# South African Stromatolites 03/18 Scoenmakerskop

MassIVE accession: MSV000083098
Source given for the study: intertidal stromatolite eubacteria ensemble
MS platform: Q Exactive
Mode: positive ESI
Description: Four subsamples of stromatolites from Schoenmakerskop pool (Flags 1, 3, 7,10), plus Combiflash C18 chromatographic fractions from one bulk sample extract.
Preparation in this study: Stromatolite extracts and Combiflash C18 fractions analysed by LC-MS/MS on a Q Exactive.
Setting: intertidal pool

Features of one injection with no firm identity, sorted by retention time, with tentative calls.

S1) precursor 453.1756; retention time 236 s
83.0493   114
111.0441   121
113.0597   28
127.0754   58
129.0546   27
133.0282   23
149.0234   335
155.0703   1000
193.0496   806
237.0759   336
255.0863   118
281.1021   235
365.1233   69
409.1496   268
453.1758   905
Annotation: [M+H]+ of C22H28O10; a weak lead is O=C1CCCCC(=O)OCCOCCOC(=O)c2cccc(c2)C(=O)OCCOCCO1 or something close to it. Likely class: Carboxylic acids and derivatives.
Peak formulas, by exact mass: 453.1758 precursor | 409.1496 C20H25O9+ | 365.1233 C18H21O8+ | 281.1021 C14H17O6+ | 255.0863 C12H15O6+ | 237.0759 C12H13O5+ | 193.0496 C10H9O4+ | 155.0703 C8H11O3+ | 149.0234 C8H5O3+ | 127.0754 C7H11O2+ | 111.0441 C6H7O2+ | 83.0493 C5H7O+
Candidates for C22H28O10 [M+H]+, with the chance of each: O=C1CCCCC(=O)OCCOCCOC(=O)c2ccccc2C(=O)OCCOCCO1, p=0.30 | O=C1CCCCC(=O)OCCOCCOC(=O)c2cccc(c2)C(=O)OCCOCCO1, p=0.23 | O=C1CCCCC(=O)OCCOCCOC(=O)c2ccc(cc2)C(=O)OCCOCCO1 (in silico), p=0.03 | something else, p=0.44

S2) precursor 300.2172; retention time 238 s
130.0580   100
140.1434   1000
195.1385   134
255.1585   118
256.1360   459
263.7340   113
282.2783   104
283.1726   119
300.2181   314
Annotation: Tentative composition C16H30NO4+. A better scan would help confirm this.
Peak formulas, by exact mass: 300.2181 precursor | 255.1585 C14H23O4+ | 195.1385 C12H19O2+ | 140.1434 C9H18N+

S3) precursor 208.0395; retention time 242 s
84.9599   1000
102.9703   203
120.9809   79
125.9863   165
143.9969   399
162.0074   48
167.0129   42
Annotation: Reads as calcium adduct ion (CaC7H10N3O2+).

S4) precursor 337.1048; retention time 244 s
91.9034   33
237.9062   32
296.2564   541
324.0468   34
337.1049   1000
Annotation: The ion is C18H18NaO5+. Another ion of the same compound would help confirm this.

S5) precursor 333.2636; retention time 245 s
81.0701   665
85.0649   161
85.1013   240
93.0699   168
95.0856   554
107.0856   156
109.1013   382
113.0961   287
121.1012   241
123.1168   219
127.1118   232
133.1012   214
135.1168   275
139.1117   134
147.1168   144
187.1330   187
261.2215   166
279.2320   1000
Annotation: Ion C18H37O5+, likely [M+H]+ of C18H36O5; structure open. Likely class: Fatty Acyls.
Peak formulas, by exact mass: 279.2320 C18H31O2+ | 261.2215 C18H29O+ | 187.1330 C10H19O3+ | 147.1168 C11H15+ | 139.1117 C9H15O+ | 135.1168 C10H15+ | 133.1012 C10H13+ | 127.1118 C8H15O+ | 123.1168 C9H15+ | 121.1012 C9H13+ | 113.0961 C7H13O+ | 109.1013 C8H13+ | 107.0856 C8H11+ | 95.0856 C7H11+ | 93.0699 C7H9+ | 85.1013 C6H13+ | 85.0649 C5H9O+ | 81.0701 C6H9+
Candidates for C18H36O5 [M+H]+, with the chance of each: 9,11,12-trihydroxyoctadecanoic acid, CCCCCCC(O)C(O)CC(O)CCCCCCCC(=O)O, p=0.09 | 10,11,12-trihydroxyoctadecanoic acid, CCCCCCC(O)C(O)C(O)CCCCCCCCC(=O)O, p=0.06 | 9,10,12-trihydroxyoctadecanoic acid, CCCCCCC(O)CC(O)C(O)CCCCCCCC(=O)O, p=0.05 | something else, p=0.80

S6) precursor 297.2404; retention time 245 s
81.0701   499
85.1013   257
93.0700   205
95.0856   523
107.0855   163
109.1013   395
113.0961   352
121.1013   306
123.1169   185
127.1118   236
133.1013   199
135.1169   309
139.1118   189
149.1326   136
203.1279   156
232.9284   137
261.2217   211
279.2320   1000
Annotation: Low-mass fragments fit 95.0856 C7H11+, 93.0700 C7H9+, 85.1013 C6H13+, 81.0701 C6H9+.

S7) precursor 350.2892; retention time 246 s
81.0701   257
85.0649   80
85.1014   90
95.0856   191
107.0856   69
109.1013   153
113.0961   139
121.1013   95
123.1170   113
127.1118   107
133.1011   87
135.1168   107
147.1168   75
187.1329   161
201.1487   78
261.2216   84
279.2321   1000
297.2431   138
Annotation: Ion C18H40NO5+, likely [M+NH4]+ of C18H36O5; structure open. Likely class: Fatty Acyls.
Peak formulas, by exact mass: 297.2431 C18H33O3+ | 279.2321 C18H31O2+ | 261.2216 C18H29O+ | 187.1329 C10H19O3+ | 147.1168 C11H15+ | 135.1168 C10H15+ | 133.1011 C10H13+ | 127.1118 C8H15O+ | 123.1170 C9H15+ | 121.1013 C9H13+ | 113.0961 C7H13O+ | 109.1013 C8H13+ | 107.0856 C8H11+ | 95.0856 C7H11+ | 85.1014 C6H13+ | 85.0649 C5H9O+ | 81.0701 C6H9+

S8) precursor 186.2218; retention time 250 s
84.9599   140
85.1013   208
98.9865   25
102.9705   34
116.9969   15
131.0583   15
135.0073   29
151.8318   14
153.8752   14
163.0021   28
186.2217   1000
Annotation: The ion is C12H28N+.

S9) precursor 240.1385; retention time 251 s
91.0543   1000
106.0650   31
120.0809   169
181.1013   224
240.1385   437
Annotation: Tentatively N,N-dibenzylacetamide, CC(=O)N(Cc1ccccc1)Cc1ccccc1 (C16H17NO, [M+H]+). Likely class: Benzene and substituted derivatives.
Peak formulas, by exact mass: 240.1385 precursor | 181.1013 C14H13+ | 120.0809 C8H10N+ | 91.0543 C7H7+
Candidates for C16H17NO [M+H]+, with the chance of each: N,N-dibenzylacetamide, CC(=O)N(Cc1ccccc1)Cc1ccccc1, p=0.59 | something else, p=0.41

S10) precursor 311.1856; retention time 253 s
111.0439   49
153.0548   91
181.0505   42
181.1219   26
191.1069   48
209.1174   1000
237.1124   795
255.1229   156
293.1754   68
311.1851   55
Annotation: Ion C17H27O5+, likely [M+H]+ of C17H26O5; structure open.
Peak formulas, by exact mass: 311.1851 precursor | 293.1754 C17H25O4+ | 255.1229 C13H19O5+ | 237.1124 C13H17O4+ | 209.1174 C12H17O3+ | 191.1069 C12H15O2+ | 181.0505 C9H9O4+ | 153.0548 C8H9O3+ | 111.0439 C6H7O2+

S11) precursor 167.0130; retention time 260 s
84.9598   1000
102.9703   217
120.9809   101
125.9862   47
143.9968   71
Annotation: Likely inorganic or metal-containing ion.

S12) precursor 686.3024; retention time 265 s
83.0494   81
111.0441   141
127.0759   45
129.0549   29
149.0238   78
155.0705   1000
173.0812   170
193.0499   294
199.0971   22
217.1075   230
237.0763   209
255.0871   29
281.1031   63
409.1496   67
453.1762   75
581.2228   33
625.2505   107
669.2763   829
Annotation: Ion C32H48NO15+, likely [M+NH4]+ of C32H44O15; structure open. Likely class: Carboxylic acids and derivatives.
Peak formulas, by exact mass: 669.2763 C32H45O15+ | 625.2505 C30H41O14+ | 453.1762 C22H29O10+ | 409.1496 C20H25O9+ | 281.1031 C14H17O6+ | 237.0763 C12H13O5+ | 217.1075 C10H17O5+ | 193.0499 C10H9O4+ | 173.0812 C8H13O4+ | 155.0705 C8H11O3+ | 149.0238 C8H5O3+ | 127.0759 C7H11O2+ | 111.0441 C6H7O2+ | 83.0494 C5H7O+
Candidates for C32H44O15 [M+NH4]+, with the chance of each: O=C1CCCCC(=O)OCCOCCOC(=O)c2ccc(cc2)C(=O)OCCOCCOC(=O)CCCCC(=O)OCCOCCO1 (in silico), p=0.06 | O=C1CCCCC(=O)OCCOCCOC(=O)c2ccccc2C(=O)OCCOCCOC(=O)CCCCC(=O)OCCOCCO1 (in silico), p=0.05 | O=C1CCCCC(=O)OCCOCCOC(=O)c2cccc(c2)C(=O)OCCOCCOC(=O)CCCCC(=O)OCCOCCO1 (in silico), p=0.04 | something else, p=0.85

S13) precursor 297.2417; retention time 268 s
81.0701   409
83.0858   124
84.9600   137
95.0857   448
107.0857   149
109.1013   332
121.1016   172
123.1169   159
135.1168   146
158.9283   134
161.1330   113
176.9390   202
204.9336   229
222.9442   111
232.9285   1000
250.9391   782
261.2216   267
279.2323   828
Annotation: The ion is C18H33O3+.
Peak formulas, by exact mass: 279.2323 C18H31O2+ | 261.2216 C18H29O+ | 161.1330 C12H17+ | 135.1168 C10H15+ | 123.1169 C9H15+ | 121.1016 C9H13+ | 109.1013 C8H13+ | 107.0857 C8H11+ | 95.0857 C7H11+ | 83.0858 C6H11+ | 81.0701 C6H9+

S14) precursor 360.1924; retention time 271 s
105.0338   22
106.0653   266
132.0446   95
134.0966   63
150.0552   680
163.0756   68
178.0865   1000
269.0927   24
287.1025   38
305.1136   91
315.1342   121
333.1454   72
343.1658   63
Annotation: Likely CCOC(=O)Nc1ccc(Cc2ccc(NC(=O)OCC)cc2)cc1 (C19H22N2O4, [M+NH4]+). Likely class: Benzene and substituted derivatives.
Peak formulas, by exact mass: 343.1658 C19H23N2O4+ | 315.1342 C17H19N2O4+ | 178.0865 C10H12NO2+ | 163.0756 C10H11O2+ | 150.0552 C8H8NO2+ | 134.0966 C9H12N+ | 132.0446 C8H6NO+ | 106.0653 C7H8N+
Candidates for C19H22N2O4 [M+NH4]+, with the chance of each: CCOC(=O)Nc1ccc(Cc2ccc(NC(=O)OCC)cc2)cc1, p=0.72 | something else, p=0.28

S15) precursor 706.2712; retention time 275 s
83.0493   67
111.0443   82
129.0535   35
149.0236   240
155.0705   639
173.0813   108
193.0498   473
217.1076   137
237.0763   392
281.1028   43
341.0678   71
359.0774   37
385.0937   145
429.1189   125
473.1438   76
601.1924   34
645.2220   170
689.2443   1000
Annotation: Ion C34H44NO15+, likely [M+NH4]+ of C34H40O15; structure open.
Peak formulas, by exact mass: 689.2443 C34H41O15+ | 473.1438 C24H25O10+ | 429.1189 C22H21O9+ | 385.0937 C20H17O8+ | 281.1028 C14H17O6+ | 237.0763 C12H13O5+ | 217.1076 C10H17O5+ | 193.0498 C10H9O4+ | 173.0813 C8H13O4+ | 155.0705 C8H11O3+ | 149.0236 C8H5O3+ | 111.0443 C6H7O2+ | 83.0493 C5H7O+

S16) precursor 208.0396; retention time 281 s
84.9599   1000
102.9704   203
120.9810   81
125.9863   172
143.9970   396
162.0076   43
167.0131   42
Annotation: Reads as calcium adduct ion (CaC7H10N3O2+).

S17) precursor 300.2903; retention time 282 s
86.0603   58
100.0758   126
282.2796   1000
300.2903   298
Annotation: Tentatively the lipid SPB 18:1;O2 (C18H37NO2, [M+H]+).
Peak formulas, by exact mass: 300.2903 precursor | 282.2796 C18H36NO+ | 100.0758 C5H10NO+ | 86.0603 C4H8NO+

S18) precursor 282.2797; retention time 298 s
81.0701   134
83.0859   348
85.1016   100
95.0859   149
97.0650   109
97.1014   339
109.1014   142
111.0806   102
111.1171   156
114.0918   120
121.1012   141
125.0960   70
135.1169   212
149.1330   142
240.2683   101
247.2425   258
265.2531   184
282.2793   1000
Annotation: Tentatively the lipid FA 18:1 amide (C18H35NO, [M+H]+).
Peak formulas, by exact mass: 282.2793 precursor | 265.2531 C18H33O+ | 247.2425 C18H31+ | 240.2683 C16H34N+ | 149.1330 C11H17+ | 135.1169 C10H15+ | 125.0960 C8H13O+ | 121.1012 C9H13+ | 114.0918 C6H12NO+ | 111.1171 C8H15+ | 111.0806 C7H11O+ | 109.1014 C8H13+ | 97.1014 C7H13+ | 97.0650 C6H9O+ | 95.0859 C7H11+ | 85.1016 C6H13+ | 83.0859 C6H11+ | 81.0701 C6H9+

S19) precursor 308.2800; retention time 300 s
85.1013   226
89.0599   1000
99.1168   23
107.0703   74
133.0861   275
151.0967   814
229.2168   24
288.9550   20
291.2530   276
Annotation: [M+NH4]+ of C16H34O4; a weak lead is 2-[2-(2-decoxyethoxy)ethoxy]ethanol, CCCCCCCCCCOCCOCCOCCO or something close to it. Likely class: Organooxygen compounds.
Peak formulas, by exact mass: 291.2530 C16H35O4+ | 151.0967 C6H15O4+ | 107.0703 C4H11O3+ | 85.1013 C6H13+
Candidates for C16H34O4 [M+NH4]+, with the chance of each: 2-[2-(2-decoxyethoxy)ethoxy]ethanol, CCCCCCCCCCOCCOCCOCCO, p=0.56 | 2-[2-[2-(8-methylnonoxy)ethoxy]ethoxy]ethanol, CC(C)CCCCCCCOCCOCCOCCO, p=0.11 | something else, p=0.33

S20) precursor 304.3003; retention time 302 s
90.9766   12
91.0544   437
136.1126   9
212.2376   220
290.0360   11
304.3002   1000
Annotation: Likely Benzododecinium, CCCCCCCCCCCC[N+](C)(C)Cc1ccccc1 or a close isomer (C21H38N, [M]+). Likely class: Benzene and substituted derivatives.
Peak formulas, by exact mass: 304.3002 precursor | 212.2376 C14H30N+ | 91.0544 C7H7+
Candidates for C21H38N [M]+, with the chance of each: Benzododecinium, CCCCCCCCCCCC[N+](C)(C)Cc1ccccc1, p=0.82 | something else, p=0.18

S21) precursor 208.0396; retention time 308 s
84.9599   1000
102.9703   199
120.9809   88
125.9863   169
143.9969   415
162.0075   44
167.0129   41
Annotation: Reads as calcium adduct ion (CaC7H10N3O2+).

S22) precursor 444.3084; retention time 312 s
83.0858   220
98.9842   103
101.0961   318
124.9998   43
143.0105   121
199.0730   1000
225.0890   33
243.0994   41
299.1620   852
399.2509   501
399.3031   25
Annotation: Ion C20H47NO7P+, likely [M+NH4]+ of C20H43O7P; structure open.
Peak formulas, by exact mass: 399.2509 C18H40O7P+ | 299.1620 C12H28O6P+ | 243.0994 C8H20O6P+ | 199.0730 C6H16O5P+ | 143.0105 C2H8O5P+ | 124.9998 C2H6O4P+ | 101.0961 C6H13O+ | 98.9842 H4O4P+ | 83.0858 C6H11+
Candidates for C20H43O7P [M+NH4]+, with the chance of each: CCCCCCOCCOP(=O)(OCCOCCCC)OCCOCCCC (in silico), p=0.10 | something else, p=0.90

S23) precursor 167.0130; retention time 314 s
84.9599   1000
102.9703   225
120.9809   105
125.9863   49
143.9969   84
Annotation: Likely inorganic or metal-containing ion.

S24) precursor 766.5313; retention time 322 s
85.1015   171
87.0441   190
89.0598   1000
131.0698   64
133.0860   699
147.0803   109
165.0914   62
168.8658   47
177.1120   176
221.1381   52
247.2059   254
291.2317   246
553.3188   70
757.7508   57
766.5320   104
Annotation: [M+NH4]+ of C39H72O13; a weak lead is CCCCCCCCCc1ccc(OCCOCCOCCOCCOCCOCCOCCOCCOCCOCCOCCOCCO)cc1 or something close to it.
Peak formulas, by exact mass: 766.5320 precursor | 291.2317 C19H31O2+ | 247.2059 C17H27O+ | 221.1381 C10H21O5+ | 177.1120 C8H17O4+ | 165.0914 C10H13O2+ | 147.0803 C10H11O+ | 133.0860 C6H13O3+ | 131.0698 C6H11O3+ | 89.0598 C4H9O2+ | 87.0441 C4H7O2+ | 85.1015 C6H13+
Candidates for C39H72O13 [M+NH4]+, with the chance of each: CCCCCCCCCc1ccc(OCCOCCOCCOCCOCCOCCOCCOCCOCCOCCOCCOCCO)cc1, p=0.33 | CCCCCCC(C)(C)c1ccc(OCCOCCOCCOCCOCCOCCOCCOCCOCCOCCOCCOCCO)cc1, p=0.04 | something else, p=0.63

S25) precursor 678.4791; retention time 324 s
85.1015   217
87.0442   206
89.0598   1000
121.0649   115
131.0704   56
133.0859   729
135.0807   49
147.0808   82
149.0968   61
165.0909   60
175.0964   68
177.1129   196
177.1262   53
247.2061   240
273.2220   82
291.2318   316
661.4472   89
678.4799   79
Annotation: [M+NH4]+ of C35H64O11; a weak lead is CCCCCCCCCc1ccc(OCCOCCOCCOCCOCCOCCOCCOCCOCCOCCO)cc1 or something close to it. Likely class: Phenol ethers.
Peak formulas, by exact mass: 678.4799 precursor | 291.2318 C19H31O2+ | 273.2220 C19H29O+ | 247.2061 C17H27O+ | 177.1129 C8H17O4+ | 175.0964 C8H15O4+ | 165.0909 C10H13O2+ | 149.0968 C10H13O+ | 147.0808 C10H11O+ | 135.0807 C9H11O+ | 133.0859 C6H13O3+ | 131.0704 C6H11O3+ | 121.0649 C8H9O+ | 89.0598 C4H9O2+ | 87.0442 C4H7O2+ | 85.1015 C6H13+
Candidates for C35H64O11 [M+NH4]+, with the chance of each: CCCCCCCCCc1ccc(OCCOCCOCCOCCOCCOCCOCCOCCOCCOCCO)cc1, p=0.18 | CCCCCCC(C)(C)c1ccc(OCCOCCOCCOCCOCCOCCOCCOCCOCCOCCO)cc1, p=0.14 | CC(C)CC(C)CC(C)c1ccc(OCCOCCOCCOCCOCCOCCOCCOCCOCCOCCO)cc1, p=0.06 | something else, p=0.62
